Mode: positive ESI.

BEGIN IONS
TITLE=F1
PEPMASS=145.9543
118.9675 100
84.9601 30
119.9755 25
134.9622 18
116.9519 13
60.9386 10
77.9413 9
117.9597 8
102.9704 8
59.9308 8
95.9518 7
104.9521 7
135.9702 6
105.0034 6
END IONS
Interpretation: Reads as inorganic or metal-containing ion. (p = 0.80). RT 1327 s.

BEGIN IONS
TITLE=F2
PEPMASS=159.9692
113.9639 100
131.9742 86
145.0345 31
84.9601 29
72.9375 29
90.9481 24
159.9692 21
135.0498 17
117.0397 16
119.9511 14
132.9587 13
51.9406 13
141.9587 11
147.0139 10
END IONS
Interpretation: Reads as inorganic or metal-containing ion. (p = 0.80). RT 1345 s.

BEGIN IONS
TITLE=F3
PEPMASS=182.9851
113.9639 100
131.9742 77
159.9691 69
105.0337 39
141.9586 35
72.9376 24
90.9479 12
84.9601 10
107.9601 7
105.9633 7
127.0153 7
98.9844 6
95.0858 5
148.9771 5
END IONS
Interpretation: Reads as inorganic or metal-containing ion. (p = 0.80). RT 1324 s.

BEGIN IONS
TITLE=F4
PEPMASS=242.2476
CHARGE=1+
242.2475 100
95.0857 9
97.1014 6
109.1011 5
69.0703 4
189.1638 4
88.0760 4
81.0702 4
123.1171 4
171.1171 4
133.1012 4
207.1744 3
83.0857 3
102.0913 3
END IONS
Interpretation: Ion C15H32NO+, likely [M+H]+ of C15H31NO; structure open. (p = 0.83). RT 1355 s.
Assigned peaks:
  69.0703 C5H9+
  81.0702 C6H9+
  83.0857 C6H11+
  88.0760 C4H10NO+
  95.0857 C7H11+
  97.1014 C7H13+
  102.0913 C5H12NO+
  109.1011 C8H13+
  123.1171 C9H15+
  242.2475 C15H32NO+ (precursor)

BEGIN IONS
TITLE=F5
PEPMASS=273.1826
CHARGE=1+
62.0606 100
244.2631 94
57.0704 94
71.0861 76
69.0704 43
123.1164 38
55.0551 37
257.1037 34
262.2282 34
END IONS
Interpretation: Ion formula C16H26NaO2+; adduct and structure open. Class: Fatty Acyls. Another ion of the same compound would help confirm this. (p = 0.97). RT 1330 s.
Assigned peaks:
  55.0551 C4H7+
  57.0704 C4H9+
  69.0704 C5H9+
  71.0861 C5H11+
  123.1164 C9H15+

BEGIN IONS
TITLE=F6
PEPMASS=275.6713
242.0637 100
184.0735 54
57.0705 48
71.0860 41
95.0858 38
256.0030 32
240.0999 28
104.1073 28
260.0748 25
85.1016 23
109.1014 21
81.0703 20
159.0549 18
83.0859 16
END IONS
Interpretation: Low-mass fragments fit 71.0860 C5H11+, 57.0705 C4H9+. RT 1344 s.

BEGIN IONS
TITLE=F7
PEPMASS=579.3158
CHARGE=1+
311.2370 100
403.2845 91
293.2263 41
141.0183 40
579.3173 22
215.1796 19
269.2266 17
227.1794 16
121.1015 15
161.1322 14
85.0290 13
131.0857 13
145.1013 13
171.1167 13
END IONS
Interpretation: Ion formula probably C31H47O10+. (p = 0.88). RT 1341 s.
Assigned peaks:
  85.0290 C4H5O2+
  121.1015 C9H13+
  131.0857 C10H11+
  141.0183 C6H5O4+
  145.1013 C11H13+
  161.1322 C12H17+
  171.1167 C13H15+
  215.1796 C16H23+
  227.1794 C17H23+
  269.2266 C20H29+
  293.2263 C22H29+
  311.2370 C22H31O+
  403.2845 C25H39O4+
  579.3173 C31H47O10+ (precursor)

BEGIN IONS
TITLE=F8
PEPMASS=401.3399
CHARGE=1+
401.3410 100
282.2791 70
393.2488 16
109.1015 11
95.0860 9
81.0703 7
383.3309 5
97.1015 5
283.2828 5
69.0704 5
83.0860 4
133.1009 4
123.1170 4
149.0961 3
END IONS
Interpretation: Ion formula probably C27H45O2+. A better scan would help confirm this. RT 1331 s.

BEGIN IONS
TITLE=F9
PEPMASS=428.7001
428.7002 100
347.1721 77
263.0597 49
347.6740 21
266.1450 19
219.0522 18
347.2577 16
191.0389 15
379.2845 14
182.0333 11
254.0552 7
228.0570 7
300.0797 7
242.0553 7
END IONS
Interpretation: Unknown. RT 1334 s.

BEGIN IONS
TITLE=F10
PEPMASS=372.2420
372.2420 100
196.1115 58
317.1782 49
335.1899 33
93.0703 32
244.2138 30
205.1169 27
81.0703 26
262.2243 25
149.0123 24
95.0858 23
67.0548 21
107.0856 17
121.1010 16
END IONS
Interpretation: Low-mass fragments fit 121.1010 C9H13+, 107.0856 C8H11+, 95.0858 C7H11+, 93.0703 C7H9+, 81.0703 C6H9+, 67.0548 C5H7+. RT 1349 s.

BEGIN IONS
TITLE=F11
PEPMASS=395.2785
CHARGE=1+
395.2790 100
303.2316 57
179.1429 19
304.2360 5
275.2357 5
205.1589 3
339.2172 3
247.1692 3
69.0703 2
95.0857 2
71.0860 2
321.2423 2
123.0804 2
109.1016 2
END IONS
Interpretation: Ion C23H39O5+, likely [M+H]+ of C23H38O5; structure open. (p = 0.85). RT 1310 s.
Assigned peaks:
  179.1429 C12H19O+
  205.1589 C14H21O+
  247.1692 C16H23O2+
  303.2316 C20H31O2+ (C3H8O3 lost)
  339.2172 C19H31O5+ (C4H8 lost)
  395.2790 C23H39O5+ (precursor)
Structure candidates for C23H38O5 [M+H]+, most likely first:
  CCCCCc1oc(C=CCCCCCCC(=O)OCC(O)CO)c(C)c1C (in silico): 0.12
  other: 0.88

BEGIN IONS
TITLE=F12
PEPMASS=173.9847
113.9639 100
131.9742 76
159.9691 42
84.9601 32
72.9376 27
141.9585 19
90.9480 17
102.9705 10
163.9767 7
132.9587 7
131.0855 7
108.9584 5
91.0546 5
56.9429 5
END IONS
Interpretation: Reads as inorganic or metal-containing ion. (p = 0.80). RT 1355 s.

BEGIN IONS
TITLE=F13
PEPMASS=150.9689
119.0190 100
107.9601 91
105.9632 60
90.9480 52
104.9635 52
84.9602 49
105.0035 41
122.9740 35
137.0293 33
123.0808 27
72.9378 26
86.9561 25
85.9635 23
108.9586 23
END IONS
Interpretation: Precursor loses CO to 122.9740, C2H2O to 108.9586, CH2O2 to 104.9635, C2H4O2 to 90.9480. RT 1334 s.

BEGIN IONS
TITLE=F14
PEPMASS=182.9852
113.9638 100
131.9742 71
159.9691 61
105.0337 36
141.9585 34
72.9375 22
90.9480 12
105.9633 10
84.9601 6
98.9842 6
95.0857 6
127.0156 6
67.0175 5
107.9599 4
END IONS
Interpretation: Reads as inorganic or metal-containing ion. (p = 0.80). RT 1353 s.

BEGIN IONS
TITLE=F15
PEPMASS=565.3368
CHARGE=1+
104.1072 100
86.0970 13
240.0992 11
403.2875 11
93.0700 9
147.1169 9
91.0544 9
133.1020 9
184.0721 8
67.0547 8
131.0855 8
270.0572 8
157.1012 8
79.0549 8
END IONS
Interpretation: Low-mass fragments fit 157.1012 C12H13+, 147.1169 C11H15+, 133.1020 C10H13+, 131.0855 C10H11+, 104.1072 C5H14NO+, 93.0700 C7H9+, 91.0544 C7H7+, 86.0970 C5H12N+, 79.0549 C6H7+, 67.0547 C5H7+. Often a marker: 104.1072 (choline); isomers are possible. RT 1344 s.

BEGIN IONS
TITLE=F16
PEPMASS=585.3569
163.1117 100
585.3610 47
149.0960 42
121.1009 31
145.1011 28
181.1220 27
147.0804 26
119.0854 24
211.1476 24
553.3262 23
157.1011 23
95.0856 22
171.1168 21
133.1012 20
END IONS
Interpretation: Low-mass fragments fit 171.1168 C13H15+, 157.1011 C12H13+, 149.0960 C10H13O+, 145.1011 C11H13+, 133.1012 C10H13+, 121.1009 C9H13+, 119.0854 C9H11+, 95.0856 C7H11+. RT 1340 s.

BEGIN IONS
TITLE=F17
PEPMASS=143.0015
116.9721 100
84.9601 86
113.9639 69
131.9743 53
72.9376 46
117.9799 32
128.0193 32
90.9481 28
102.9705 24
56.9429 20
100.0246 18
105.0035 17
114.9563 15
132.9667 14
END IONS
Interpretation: Reads as inorganic or metal-containing ion. (p = 0.80). RT 1329 s.

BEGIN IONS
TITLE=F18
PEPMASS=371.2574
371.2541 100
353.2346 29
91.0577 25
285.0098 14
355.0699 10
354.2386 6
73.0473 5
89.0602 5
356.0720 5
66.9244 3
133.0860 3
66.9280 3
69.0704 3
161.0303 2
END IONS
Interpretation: Low-mass fragments fit 133.0860 C6H13O3+, 89.0602 C4H9O2+, 69.0704 C5H9+. Often a marker: 89.0602 (polyethylene glycol unit); isomers are possible. RT 1337 s.

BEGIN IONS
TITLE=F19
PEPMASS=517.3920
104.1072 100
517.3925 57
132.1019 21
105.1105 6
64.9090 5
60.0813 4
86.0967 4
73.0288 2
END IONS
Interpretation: Low-mass fragments fit 132.1019 C6H14NO2+, 104.1072 C5H14NO+. Often a marker: 104.1072 (choline); isomers are possible. Ranked ion formulas (unconfirmed): C31H54N2O2P+ (score 0.09, explains 73%). RT 1319 s.

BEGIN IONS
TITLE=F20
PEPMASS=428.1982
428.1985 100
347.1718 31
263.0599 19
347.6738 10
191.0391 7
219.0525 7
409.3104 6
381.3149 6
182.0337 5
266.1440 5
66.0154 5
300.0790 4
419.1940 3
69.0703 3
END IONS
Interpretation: Low-mass fragments fit 69.0703 C5H9+. RT 1332 s.

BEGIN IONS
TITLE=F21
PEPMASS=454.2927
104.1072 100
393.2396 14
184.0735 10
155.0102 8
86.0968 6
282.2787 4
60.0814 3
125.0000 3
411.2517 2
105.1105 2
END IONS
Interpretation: Ion C21H45NO7P+, likely [M+H]+ of C21H44NO7P; structure open. Class: Glycerophospholipids. (p = 0.85). RT 1335 s.
Assigned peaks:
  86.0968 C5H12N+
  104.1072 C5H14NO+
  155.0102 C3H8O5P+
  184.0735 C5H15NO4P+
  282.2787 C18H36NO+
  393.2396 C19H38O6P+ (C2H7NO lost)

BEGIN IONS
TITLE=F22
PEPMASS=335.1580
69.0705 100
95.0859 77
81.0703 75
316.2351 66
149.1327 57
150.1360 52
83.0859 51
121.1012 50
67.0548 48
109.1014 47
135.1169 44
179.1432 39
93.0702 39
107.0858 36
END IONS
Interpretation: Low-mass fragments fit 149.1327 C11H17+, 135.1169 C10H15+, 121.1012 C9H13+, 109.1014 C8H13+, 107.0858 C8H11+, 95.0859 C7H11+, 93.0702 C7H9+, 83.0859 C6H11+, 81.0703 C6H9+, 69.0705 C5H9+, 67.0548 C5H7+. RT 1348 s.

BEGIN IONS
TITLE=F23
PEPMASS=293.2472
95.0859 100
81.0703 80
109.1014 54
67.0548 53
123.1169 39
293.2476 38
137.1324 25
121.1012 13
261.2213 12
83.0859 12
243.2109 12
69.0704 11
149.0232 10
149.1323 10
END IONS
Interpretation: A weak lead: FA 18:3 methyl ester, C19H32O2, [M+H]+. (p = 0.83). RT 1327 s.
Assigned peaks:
  67.0548 C5H7+
  69.0704 C5H9+
  81.0703 C6H9+
  83.0859 C6H11+
  95.0859 C7H11+
  109.1014 C8H13+
  121.1012 C9H13+
  123.1169 C9H15+
  137.1324 C10H17+
  149.1323 C11H17+
  243.2109 C18H27+ (CH6O2 lost)
  261.2213 C18H29O+ (CH4O lost)
  293.2476 C19H33O2+ (precursor)

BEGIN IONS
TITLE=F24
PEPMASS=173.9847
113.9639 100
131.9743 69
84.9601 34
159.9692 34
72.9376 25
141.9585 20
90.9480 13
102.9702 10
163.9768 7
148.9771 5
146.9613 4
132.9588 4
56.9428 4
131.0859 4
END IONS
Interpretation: Reads as inorganic or metal-containing ion. (p = 0.80). RT 1321 s.

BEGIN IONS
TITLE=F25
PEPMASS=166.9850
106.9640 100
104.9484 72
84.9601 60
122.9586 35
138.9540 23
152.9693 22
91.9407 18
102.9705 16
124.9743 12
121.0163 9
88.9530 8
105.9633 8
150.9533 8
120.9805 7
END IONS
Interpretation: Reads as inorganic or metal-containing ion. (p = 0.80). RT 1327 s.

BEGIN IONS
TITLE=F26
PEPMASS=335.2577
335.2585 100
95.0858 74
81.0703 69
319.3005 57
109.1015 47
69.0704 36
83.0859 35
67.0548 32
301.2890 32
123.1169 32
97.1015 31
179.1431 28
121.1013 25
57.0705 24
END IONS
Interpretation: Ion formula C21H35O3+; adduct and structure open. A better scan would help confirm this. (p = 0.98). RT 1351 s.
Assigned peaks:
  57.0705 C4H9+
  67.0548 C5H7+
  69.0704 C5H9+
  81.0703 C6H9+
  83.0859 C6H11+
  95.0858 C7H11+
  97.1015 C7H13+
  109.1015 C8H13+
  121.1013 C9H13+
  123.1169 C9H15+
  179.1431 C12H19O+
  335.2585 C21H35O3+ (precursor)

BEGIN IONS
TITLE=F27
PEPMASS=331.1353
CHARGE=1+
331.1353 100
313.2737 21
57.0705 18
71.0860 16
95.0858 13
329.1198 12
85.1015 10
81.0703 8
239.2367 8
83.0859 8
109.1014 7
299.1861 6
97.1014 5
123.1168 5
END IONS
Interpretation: Low-mass fragments fit 123.1168 C9H15+, 109.1014 C8H13+, 97.1014 C7H13+, 95.0858 C7H11+, 85.1015 C6H13+, 83.0859 C6H11+, 81.0703 C6H9+, 71.0860 C5H11+, 57.0705 C4H9+. RT 1354 s.

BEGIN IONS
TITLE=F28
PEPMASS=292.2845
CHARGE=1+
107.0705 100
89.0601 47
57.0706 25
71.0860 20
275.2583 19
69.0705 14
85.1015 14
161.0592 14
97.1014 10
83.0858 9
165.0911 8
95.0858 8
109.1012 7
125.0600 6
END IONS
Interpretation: [M+NH4]+ of C16H34O3; probably 2-(2-dodecoxyethoxy)ethanol, CCCCCCCCCCCCOCCOCCO or a near isomer. Class: Organooxygen compounds. (p = 0.72). RT 1349 s.
Assigned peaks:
  57.0706 C4H9+
  69.0705 C5H9+
  71.0860 C5H11+
  83.0858 C6H11+
  85.1015 C6H13+
  95.0858 C7H11+
  97.1014 C7H13+
  107.0705 C4H11O3+
  109.1012 C8H13+
  275.2583 C16H35O3+ (NH3 lost)
Structure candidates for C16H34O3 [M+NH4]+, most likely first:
  2-(2-dodecoxyethoxy)ethanol, CCCCCCCCCCCCOCCOCCO: 0.72
  2-[2-(10-methylundecoxy)ethoxy]ethanol, CC(C)CCCCCCCCCOCCOCCO: 0.03
  other: 0.25

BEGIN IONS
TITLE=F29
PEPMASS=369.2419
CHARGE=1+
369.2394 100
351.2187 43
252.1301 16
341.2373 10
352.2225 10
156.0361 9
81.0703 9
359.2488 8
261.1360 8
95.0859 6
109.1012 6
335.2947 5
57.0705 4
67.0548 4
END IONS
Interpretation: Low-mass fragments fit 109.1012 C8H13+, 95.0859 C7H11+, 81.0703 C6H9+, 67.0548 C5H7+, 57.0705 C4H9+. RT 1310 s.

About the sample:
Species: Pavona decussata
Mass spectrometer: ThermoTM Q-ExactiveTM mass spectrometer
Preparation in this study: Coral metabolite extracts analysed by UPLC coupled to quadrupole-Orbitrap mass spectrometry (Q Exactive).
Material: coral
Project: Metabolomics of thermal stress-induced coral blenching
